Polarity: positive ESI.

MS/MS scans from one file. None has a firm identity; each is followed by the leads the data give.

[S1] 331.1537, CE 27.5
{"mz_values": [91.0547, 95.0493, 98.9846, 107.0496, 119.0493, 121.0650, 129.0699, 137.0596, 149.0598, 150.0548, 151.0753, 157.0647, 161.0596, 163.0751, 165.0697, 167.0853, 174.9926, 176.9893, 189.0908, 193.0654, 193.1010, 195.0804, 197.0591, 210.0678, 221.0595, 221.0950, 223.0752, 225.0899, 227.1062, 243.1122, 253.0850, 253.1216, 255.1012, 285.1111, 287.1275, 313.1453], "intensity_values": [191, 46, 999, 50, 108, 45, 113, 465, 74, 50, 547, 76, 95, 133, 80, 117, 46, 80, 208, 51, 49, 148, 45, 65, 59, 60, 64, 61, 167, 59, 93, 84, 187, 111, 234, 63], "label": ["C7H7+", "C6H7O+", "", "C7H7O+", "C8H7O+", "C8H9O+", "C10H9+", "C8H9O2+", "C9H9O2+", "", "C9H11O2+", "C11H9O+", "C10H9O2+", "C10H11O2+", "C13H9+", "C13H11+", "", "", "C12H13O2+", "", "C15H13+", "C14H11O+", "C13H9O2+", "", "", "", "", "", "C15H15O2+", "", "", "", "C16H15O3+ (C3H8O2 lost)", "", "C17H19O4+ (C2H4O lost)", ""]}
Annotation: Ion C19H23O5+, likely [M+H]+ of C19H22O5; structure open.

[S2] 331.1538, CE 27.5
{"mz_values": [91.0548, 98.9846, 107.0495, 119.0492, 122.0368, 129.0701, 131.0495, 137.0597, 149.0598, 151.0753, 157.0647, 161.0597, 163.0753, 165.0698, 167.0856, 174.9926, 176.9890, 189.0910, 193.1009, 195.0805, 207.1004, 213.0908, 221.0604, 221.0959, 223.0753, 225.0904, 227.1069, 249.0903, 253.0855, 253.1222, 255.1016, 285.1118, 287.1274, 313.1427, 331.1536], "intensity_values": [170, 999, 56, 103, 46, 81, 40, 369, 64, 415, 56, 133, 130, 70, 91, 46, 72, 215, 44, 115, 43, 46, 40, 63, 48, 67, 153, 52, 63, 86, 157, 119, 202, 86, 133], "label": ["C7H7+", "", "C7H7O+", "C8H7O+", "", "C10H9+", "C9H7O+", "C8H9O2+", "C9H9O2+", "C9H11O2+", "C11H9O+", "C10H9O2+", "C10H11O2+", "C13H9+", "C13H11+", "", "", "C12H13O2+", "C15H13+", "C14H11O+", "", "C14H13O2+", "", "C16H13O+", "", "C15H13O2+", "C15H15O2+", "C17H13O2+ (C2H10O3 lost)", "C16H13O3+ (C3H10O2 lost)", "C17H17O2+ (C2H6O3 lost)", "C16H15O3+ (C3H8O2 lost)", "C17H17O4+ (C2H6O lost)", "C17H19O4+ (C2H4O lost)", "", "precursor"]}
Annotation: Ion C19H23O5+, likely [M+H]+ of C19H22O5; structure open.

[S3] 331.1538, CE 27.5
{"mz_values": [55.0551, 83.0498, 91.0547, 95.0496, 98.9846, 103.0547, 107.0495, 119.0493, 121.0650, 122.0363, 129.0699, 131.0491, 137.0596, 149.0596, 151.0753, 157.0647, 161.0597, 163.0753, 165.0700, 167.0854, 189.0909, 193.0653, 193.1008, 195.0803, 210.0670, 221.0593, 221.0955, 223.0756, 225.0913, 227.1065, 253.0859, 253.1220, 255.1014, 285.1112, 287.1273, 313.1431], "intensity_values": [81, 181, 315, 77, 999, 81, 81, 213, 86, 81, 169, 71, 734, 119, 858, 114, 185, 190, 162, 170, 289, 72, 89, 295, 94, 126, 93, 120, 99, 297, 158, 163, 257, 152, 304, 96], "label": ["C4H7+", "C5H7O+", "C7H7+", "C6H7O+", "", "C8H7+", "C7H7O+", "C8H7O+", "C8H9O+", "", "C10H9+", "C9H7O+", "C8H9O2+", "C9H9O2+", "C9H11O2+", "C11H9O+", "C10H9O2+", "C10H11O2+", "C13H9+", "C13H11+", "C12H13O2+", "", "C15H13+", "C14H11O+", "", "", "C16H13O+", "", "C15H13O2+", "C15H15O2+", "C16H13O3+ (C3H10O2 lost)", "C17H17O2+ (C2H6O3 lost)", "C16H15O3+ (C3H8O2 lost)", "", "C17H19O4+ (C2H4O lost)", "C19H21O4+ (H2O lost)"]}
Annotation: Ion C19H23O5+, likely [M+H]+ of C19H22O5; structure open.

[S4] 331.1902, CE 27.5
{"mz_values": [57.0343, 67.0551, 69.0706, 69.0949, 81.0341, 81.0703, 91.0549, 93.0705, 95.0496, 95.0859, 98.9846, 105.0704, 107.0860, 109.0651, 109.1015, 119.0859, 121.1014, 123.0442, 123.0807, 131.0856, 133.1014, 135.1170, 139.0755, 145.0647, 145.1016, 147.0805, 151.1116, 173.1330, 176.9895, 179.1064, 191.1429, 205.1219, 209.1536, 313.1792, 316.0581, 331.1892], "intensity_values": [83, 137, 94, 88, 375, 73, 41, 53, 513, 63, 999, 46, 74, 77, 176, 44, 51, 44, 48, 41, 56, 53, 46, 46, 48, 45, 182, 95, 79, 111, 243, 54, 282, 84, 47, 278], "label": ["C3H5O+", "C5H7+", "C5H9+", "", "C5H5O+", "C6H9+", "C7H7+", "C7H9+", "C6H7O+", "C7H11+", "", "C8H9+", "C8H11+", "C7H9O+", "C8H13+", "C9H11+", "C9H13+", "C7H7O2+", "C8H11O+", "C10H11+", "C10H13+", "C10H15+", "C8H11O2+", "C10H9O+", "C11H13+", "C10H11O+", "C10H15O+", "C13H17+", "", "C11H15O2+", "C13H19O+", "C13H17O2+", "C13H21O2+", "C20H25O3+ (H2O lost)", "", "precursor"]}
Annotation: Composition C20H27O4+; not identified further.

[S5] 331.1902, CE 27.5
{"mz_values": [57.0343, 67.0551, 69.0706, 69.0949, 81.0341, 81.0703, 91.0549, 93.0705, 95.0496, 95.0859, 98.9846, 105.0704, 107.0860, 109.0651, 109.1015, 119.0859, 121.1014, 123.0442, 123.0807, 131.0856, 133.1014, 135.1170, 139.0755, 145.0647, 145.1016, 147.0805, 151.1116, 173.1330, 176.9895, 179.1064, 191.1429, 205.1219, 209.1536, 313.1792, 316.0581, 331.1892], "intensity_values": [83, 137, 94, 88, 375, 73, 41, 53, 513, 63, 999, 46, 74, 77, 176, 44, 51, 44, 48, 41, 56, 53, 46, 46, 48, 45, 182, 95, 79, 111, 243, 54, 282, 84, 47, 278], "label": ["C3H5O+", "C5H7+", "C5H9+", "", "C5H5O+", "C6H9+", "C7H7+", "C7H9+", "C6H7O+", "C7H11+", "", "C8H9+", "C8H11+", "C7H9O+", "C8H13+", "C9H11+", "C9H13+", "C7H7O2+", "C8H11O+", "C10H11+", "C10H13+", "C10H15+", "C8H11O2+", "C10H9O+", "C11H13+", "C10H11O+", "C10H15O+", "C13H17+", "", "C11H15O2+", "C13H19O+", "C13H17O2+", "C13H21O2+", "C20H25O3+ (H2O lost)", "", "precursor"]}
Annotation: Composition C20H27O4+; not identified further.

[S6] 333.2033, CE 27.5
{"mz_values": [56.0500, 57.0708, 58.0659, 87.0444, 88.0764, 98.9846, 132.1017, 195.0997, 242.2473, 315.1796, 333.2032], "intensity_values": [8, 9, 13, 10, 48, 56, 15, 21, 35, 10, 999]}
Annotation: Fragments with one fitting formula: 132.1017 C6H14NO2+, 87.0444 C4H7O2+, 56.0500 C3H6N+. No formula scored well. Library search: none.

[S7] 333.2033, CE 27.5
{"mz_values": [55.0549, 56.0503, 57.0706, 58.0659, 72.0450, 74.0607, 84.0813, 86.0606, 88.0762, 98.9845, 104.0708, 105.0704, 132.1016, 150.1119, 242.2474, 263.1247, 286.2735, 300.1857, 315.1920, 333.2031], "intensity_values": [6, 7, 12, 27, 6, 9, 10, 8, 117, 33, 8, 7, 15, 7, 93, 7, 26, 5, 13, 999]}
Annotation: Fragments with one fitting formula: 132.1016 C6H14NO2+, 105.0704 C8H9+, 104.0708 C4H10NO2+, 88.0762 C4H10NO+, 86.0606 C4H8NO+, 84.0813 C5H10N+. No formula scored well. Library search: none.

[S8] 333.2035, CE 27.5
{"mz_values": [58.0658, 68.8801, 81.0708, 91.0547, 92.0580, 95.0857, 98.9845, 111.0441, 173.1337, 195.0989, 219.1381, 240.2683, 315.1929, 333.2032], "intensity_values": [162, 38, 49, 498, 122, 70, 162, 76, 48, 126, 50, 59, 299, 999], "label": ["", "", "C6H9+", "C7H7+", "", "C7H11+", "", "C6H7O2+", "C13H17+", "C9H16NaO3+", "C14H19O2+", "", "C18H28NaO3+ (H2O lost)", "precursor"]}
Annotation: Tentative composition C18H30NaO4+. The call may need more than this one scan.
